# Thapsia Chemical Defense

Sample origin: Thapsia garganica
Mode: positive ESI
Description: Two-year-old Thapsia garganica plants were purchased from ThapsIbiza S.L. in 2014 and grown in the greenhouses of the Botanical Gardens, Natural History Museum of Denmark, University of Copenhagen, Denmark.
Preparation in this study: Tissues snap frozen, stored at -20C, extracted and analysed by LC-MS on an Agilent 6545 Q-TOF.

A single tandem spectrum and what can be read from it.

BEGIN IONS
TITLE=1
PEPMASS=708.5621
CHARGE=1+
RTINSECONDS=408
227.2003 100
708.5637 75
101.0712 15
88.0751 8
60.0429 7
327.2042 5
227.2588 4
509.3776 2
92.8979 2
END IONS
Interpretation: By mass alone: 101.0712 C4H9N2O+, 88.0751 C4H10NO+.
